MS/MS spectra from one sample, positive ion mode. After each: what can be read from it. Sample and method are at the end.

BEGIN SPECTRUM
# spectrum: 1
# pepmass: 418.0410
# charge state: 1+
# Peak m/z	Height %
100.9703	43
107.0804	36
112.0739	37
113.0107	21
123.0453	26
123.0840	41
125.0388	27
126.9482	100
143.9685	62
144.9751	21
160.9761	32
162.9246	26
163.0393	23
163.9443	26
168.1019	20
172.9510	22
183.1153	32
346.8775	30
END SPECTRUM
Low-mass fragments fit 107.0804 C3H11N2O2+. No formula scored well. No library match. RT 16.5 min.

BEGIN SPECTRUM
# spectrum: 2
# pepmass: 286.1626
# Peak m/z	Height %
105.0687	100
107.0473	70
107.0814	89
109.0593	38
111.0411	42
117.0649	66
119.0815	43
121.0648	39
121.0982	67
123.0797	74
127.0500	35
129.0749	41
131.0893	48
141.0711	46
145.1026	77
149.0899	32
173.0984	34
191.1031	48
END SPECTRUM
Low-mass fragments fit 119.0815 C4H11N2O2+, 107.0814 C3H11N2O2+. No formula scored well. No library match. RT 16.5 min.

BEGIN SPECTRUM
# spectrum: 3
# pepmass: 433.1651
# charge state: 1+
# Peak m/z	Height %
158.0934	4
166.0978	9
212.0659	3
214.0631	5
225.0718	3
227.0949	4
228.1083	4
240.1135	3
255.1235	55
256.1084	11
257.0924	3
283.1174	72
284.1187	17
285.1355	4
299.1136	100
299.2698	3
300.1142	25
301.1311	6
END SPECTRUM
No formula scored well. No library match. RT 17.1 min.

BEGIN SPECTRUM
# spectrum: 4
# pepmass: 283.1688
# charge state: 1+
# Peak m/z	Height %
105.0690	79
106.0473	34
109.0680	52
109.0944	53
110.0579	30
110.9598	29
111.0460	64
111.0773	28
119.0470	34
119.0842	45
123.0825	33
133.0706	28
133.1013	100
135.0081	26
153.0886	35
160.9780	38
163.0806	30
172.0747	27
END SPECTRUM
Ion formula probably C19H23O2+. Much of the strong signal is not assigned to this ion. RT 17.3 min.

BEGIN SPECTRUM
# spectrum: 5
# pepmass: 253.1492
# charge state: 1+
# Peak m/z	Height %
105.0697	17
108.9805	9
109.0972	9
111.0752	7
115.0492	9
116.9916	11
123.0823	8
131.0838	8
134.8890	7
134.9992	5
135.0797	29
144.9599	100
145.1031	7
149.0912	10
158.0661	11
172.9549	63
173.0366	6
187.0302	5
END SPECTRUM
Low-mass fragments fit 149.0912 C5H13N2O3+. No formula scored well. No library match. RT 17.5 min.

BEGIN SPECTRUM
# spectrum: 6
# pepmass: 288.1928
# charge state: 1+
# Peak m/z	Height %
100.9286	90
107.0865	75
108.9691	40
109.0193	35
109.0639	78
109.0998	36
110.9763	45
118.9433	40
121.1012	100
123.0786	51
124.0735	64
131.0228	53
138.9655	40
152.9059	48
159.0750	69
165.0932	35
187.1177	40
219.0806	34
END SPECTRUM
Low-mass fragments fit 121.1012 C9H13+. No formula scored well. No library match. RT 18.1 min.

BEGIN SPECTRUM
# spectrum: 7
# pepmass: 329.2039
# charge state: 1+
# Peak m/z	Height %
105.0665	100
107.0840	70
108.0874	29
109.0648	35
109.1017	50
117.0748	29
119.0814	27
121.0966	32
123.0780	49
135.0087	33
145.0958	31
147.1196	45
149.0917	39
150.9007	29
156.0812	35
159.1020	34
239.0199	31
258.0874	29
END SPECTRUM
Low-mass fragments fit 156.0812 C11H10N+, 149.0917 C5H13N2O3+, 109.1017 C8H13+. No formula scored well. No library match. RT 18.2 min.

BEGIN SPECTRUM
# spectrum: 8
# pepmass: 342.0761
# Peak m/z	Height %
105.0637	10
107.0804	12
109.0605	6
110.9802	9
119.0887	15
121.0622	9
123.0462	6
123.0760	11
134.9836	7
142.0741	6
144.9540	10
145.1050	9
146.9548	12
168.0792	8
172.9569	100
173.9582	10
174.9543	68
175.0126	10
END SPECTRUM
Low-mass fragments fit 107.0804 C3H11N2O2+. No formula scored well. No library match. RT 18.7 min.

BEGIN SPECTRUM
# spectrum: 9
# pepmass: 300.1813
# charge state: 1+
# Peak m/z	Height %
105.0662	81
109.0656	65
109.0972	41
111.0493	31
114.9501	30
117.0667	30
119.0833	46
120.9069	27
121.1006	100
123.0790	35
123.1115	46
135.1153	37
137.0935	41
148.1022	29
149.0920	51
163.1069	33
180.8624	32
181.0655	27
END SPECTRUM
Low-mass fragments fit 121.1006 C9H13+. No formula scored well. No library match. RT 19.0 min.

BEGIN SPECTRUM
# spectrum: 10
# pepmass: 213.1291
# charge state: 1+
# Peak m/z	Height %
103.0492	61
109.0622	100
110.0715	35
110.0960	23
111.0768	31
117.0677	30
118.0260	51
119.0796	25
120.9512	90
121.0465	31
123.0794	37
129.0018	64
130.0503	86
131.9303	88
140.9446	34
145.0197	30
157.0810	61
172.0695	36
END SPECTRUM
No formula scored well. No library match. RT 19.0 min.

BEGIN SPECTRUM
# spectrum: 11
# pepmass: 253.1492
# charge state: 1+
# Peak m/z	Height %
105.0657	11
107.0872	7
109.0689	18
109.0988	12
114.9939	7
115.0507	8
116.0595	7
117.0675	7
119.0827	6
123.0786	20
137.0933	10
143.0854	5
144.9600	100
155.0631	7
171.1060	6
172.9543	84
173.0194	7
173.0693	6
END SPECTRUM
Low-mass fragments fit 105.0657 C3H9N2O2+. No formula scored well. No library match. RT 19.3 min.

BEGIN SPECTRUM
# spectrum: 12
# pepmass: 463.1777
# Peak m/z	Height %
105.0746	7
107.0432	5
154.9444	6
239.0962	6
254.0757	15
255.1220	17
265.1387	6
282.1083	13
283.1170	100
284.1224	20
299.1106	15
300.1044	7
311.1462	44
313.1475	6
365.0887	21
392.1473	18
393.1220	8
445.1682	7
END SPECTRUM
Formula candidates: C22H28FN4O4S+ (score 0.10, explains 83%). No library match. RT 19.4 min.

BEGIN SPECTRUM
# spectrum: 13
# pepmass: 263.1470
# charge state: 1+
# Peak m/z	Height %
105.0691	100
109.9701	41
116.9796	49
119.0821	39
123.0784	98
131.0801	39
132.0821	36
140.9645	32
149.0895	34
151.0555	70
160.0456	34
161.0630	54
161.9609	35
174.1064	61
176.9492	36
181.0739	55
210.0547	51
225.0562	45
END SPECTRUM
Low-mass fragments fit 105.0691 C8H9+. No formula scored well. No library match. RT 19.5 min.

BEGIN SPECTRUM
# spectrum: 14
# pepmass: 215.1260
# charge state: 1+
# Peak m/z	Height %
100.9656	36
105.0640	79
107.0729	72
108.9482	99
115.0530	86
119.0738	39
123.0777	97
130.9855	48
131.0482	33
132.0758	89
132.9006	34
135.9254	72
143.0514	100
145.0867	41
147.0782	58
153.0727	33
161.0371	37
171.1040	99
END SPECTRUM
No formula scored well. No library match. RT 19.5 min.

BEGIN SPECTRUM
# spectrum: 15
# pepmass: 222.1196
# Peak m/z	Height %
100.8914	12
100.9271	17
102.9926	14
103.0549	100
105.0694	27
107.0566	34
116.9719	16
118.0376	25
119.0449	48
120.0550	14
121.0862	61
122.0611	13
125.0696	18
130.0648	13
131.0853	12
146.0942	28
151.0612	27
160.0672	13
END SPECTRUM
No formula scored well. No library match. RT 20.2 min.

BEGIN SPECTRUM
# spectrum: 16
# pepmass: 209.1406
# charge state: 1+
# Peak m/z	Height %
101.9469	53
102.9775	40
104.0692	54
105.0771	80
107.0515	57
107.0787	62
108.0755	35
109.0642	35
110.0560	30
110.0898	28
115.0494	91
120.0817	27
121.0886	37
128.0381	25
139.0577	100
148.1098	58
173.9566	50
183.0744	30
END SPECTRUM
No formula scored well. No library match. RT 20.3 min.

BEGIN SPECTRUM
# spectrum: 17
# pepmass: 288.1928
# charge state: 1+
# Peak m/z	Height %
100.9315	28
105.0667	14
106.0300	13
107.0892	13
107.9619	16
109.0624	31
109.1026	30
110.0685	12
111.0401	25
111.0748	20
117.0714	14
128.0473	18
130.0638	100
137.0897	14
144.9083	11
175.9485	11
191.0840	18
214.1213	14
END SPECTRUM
No formula scored well. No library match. RT 20.5 min.

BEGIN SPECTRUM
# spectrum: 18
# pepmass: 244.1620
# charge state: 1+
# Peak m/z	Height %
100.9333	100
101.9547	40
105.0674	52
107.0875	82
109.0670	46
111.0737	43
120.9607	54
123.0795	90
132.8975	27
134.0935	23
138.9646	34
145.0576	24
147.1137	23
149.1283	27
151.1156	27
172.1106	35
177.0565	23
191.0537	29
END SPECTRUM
Low-mass fragments fit 149.1283 C6H17N2O2+. No formula scored well. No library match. RT 20.6 min.

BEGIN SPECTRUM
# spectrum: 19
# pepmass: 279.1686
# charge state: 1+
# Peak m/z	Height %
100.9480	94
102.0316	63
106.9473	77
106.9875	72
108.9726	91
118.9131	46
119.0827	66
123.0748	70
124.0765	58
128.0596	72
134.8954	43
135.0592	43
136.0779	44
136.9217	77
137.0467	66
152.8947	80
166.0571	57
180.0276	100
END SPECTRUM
No formula scored well. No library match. RT 20.6 min.

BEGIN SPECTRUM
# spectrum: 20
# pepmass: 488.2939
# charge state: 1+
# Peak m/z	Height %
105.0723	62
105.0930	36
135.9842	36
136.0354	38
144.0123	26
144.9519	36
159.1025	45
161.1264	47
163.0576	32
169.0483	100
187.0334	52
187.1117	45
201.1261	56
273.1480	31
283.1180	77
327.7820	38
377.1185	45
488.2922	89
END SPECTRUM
No formula scored well. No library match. RT 21.0 min.

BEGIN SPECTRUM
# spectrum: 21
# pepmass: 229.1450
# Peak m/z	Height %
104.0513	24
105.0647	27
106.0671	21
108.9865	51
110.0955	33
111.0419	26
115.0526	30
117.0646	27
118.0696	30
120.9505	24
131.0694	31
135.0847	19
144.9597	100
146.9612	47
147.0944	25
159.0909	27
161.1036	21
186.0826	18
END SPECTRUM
Low-mass fragments fit 159.0909 C10H11N2+, 110.0955 C7H12N+. Possible markers: 159.0909 (tryptophan immonium). No formula scored well. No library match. RT 21.3 min.

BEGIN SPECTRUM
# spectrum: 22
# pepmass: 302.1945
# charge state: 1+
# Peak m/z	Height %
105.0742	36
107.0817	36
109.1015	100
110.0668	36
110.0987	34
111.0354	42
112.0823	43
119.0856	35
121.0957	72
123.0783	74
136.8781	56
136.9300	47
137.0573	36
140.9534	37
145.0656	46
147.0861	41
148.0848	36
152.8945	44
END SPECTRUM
Low-mass fragments fit 119.0856 C9H11+, 109.1015 C8H13+. No formula scored well. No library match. RT 22.1 min.

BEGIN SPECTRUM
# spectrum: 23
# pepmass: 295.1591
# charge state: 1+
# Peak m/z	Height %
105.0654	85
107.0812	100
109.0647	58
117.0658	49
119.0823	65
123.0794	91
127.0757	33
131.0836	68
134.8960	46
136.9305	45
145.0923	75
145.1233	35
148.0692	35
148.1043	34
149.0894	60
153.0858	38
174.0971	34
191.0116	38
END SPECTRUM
Low-mass fragments fit 107.0812 C3H11N2O2+, 105.0654 C3H9N2O2+. No formula scored well. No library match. RT 22.2 min.

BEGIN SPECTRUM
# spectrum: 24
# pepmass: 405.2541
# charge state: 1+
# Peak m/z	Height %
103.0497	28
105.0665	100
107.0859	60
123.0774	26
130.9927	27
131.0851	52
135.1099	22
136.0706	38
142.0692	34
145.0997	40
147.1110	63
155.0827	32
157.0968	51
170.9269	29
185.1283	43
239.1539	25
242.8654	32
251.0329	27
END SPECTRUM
Low-mass fragments fit 157.0968 C7H13N2O2+, 131.0851 C10H11+, 107.0859 C8H11+. No formula scored well. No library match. RT 22.4 min.

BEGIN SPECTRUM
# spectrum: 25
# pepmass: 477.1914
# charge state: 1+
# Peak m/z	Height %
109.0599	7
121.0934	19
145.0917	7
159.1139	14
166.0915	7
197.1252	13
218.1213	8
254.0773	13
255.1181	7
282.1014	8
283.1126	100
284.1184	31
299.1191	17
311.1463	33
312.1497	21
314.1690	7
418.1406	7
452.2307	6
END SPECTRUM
Ion formula probably C21H29N6O5S+. This scan alone may not settle the call. Confidence 0.65. RT 22.5 min.

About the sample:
Listed for the study as a whole: rat, mouse
Mass spectrometer: 6530 QTOF/MS
Preparation in this study: Plasma samples from orally dosed animals analysed by LC-MS/MS on an Agilent 6530 QTOF.
Sample: material: plasma
Project: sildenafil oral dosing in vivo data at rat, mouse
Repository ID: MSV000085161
